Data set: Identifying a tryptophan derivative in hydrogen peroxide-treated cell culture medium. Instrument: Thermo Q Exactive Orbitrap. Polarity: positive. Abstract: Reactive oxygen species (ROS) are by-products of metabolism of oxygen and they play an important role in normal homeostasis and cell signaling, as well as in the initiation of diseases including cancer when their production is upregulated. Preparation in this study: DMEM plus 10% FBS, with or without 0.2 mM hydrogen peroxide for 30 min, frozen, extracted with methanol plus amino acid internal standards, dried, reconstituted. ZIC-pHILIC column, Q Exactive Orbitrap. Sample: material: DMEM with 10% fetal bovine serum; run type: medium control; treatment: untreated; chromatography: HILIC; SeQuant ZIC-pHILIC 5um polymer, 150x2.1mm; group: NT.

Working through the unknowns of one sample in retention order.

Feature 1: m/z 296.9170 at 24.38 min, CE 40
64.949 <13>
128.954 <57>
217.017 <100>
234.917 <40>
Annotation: Reads as inorganic or metal-containing ion. (p = 0.65)

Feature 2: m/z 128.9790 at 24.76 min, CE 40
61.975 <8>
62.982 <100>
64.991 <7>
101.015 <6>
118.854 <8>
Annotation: Reads as inorganic or metal-containing ion. (p = 0.65) The spectrum may be mixed.

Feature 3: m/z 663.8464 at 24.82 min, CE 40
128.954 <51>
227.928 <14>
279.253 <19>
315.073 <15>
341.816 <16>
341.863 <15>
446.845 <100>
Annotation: Reads as inorganic or metal-containing ion. This scan alone may not settle the call. (p = 0.78)

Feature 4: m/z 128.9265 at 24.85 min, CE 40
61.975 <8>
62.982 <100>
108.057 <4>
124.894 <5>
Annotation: Reads as inorganic or metal-containing ion. (p = 0.65) The spectrum may be mixed.

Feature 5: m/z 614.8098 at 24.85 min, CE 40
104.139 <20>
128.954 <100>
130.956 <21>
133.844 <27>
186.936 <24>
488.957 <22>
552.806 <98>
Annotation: Reads as inorganic or metal-containing ion. (p = 0.65)

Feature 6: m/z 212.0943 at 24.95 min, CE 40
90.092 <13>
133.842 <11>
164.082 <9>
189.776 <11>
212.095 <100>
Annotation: Best ion formula, uncertain: C7H18NO4S+.
